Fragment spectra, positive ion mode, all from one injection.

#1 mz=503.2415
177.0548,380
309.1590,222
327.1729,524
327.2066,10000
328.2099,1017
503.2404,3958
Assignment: Tentative formulas, best first: C23H39N2O8S+ 0.10. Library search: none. It comes off at 124 s.

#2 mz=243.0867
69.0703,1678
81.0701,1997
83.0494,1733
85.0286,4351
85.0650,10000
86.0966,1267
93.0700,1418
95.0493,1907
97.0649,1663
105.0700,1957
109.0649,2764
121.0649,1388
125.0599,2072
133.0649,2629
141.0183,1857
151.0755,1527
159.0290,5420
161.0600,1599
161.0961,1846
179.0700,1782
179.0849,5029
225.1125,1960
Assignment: Mass differences fit CH2O2 + H2O to 179.0700. Low-mass fragments fit 105.0700 C8H9+, 93.0700 C7H9+, 85.0286 C4H5O2+, 83.0494 C5H7O+, 81.0701 C6H9+, 69.0703 C5H9+. No confident formula. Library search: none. It comes off at 124 s.

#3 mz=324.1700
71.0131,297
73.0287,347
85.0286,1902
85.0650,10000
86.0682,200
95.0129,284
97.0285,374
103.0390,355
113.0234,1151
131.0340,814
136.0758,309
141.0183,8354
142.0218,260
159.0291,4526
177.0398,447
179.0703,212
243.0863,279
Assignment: Low-mass fragments fit 113.0234 C5H5O3+, 85.0286 C4H5O2+. No confident formula. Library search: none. It comes off at 124 s.

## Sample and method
Source: Homo sapiens
Instrument: Q Exactive
Method: C18 positive ESI, Q Exactive
Material: urine
Clinical group: healthy
Extract: methanol
Title: Amerindians UrbanizationGradient
MassIVE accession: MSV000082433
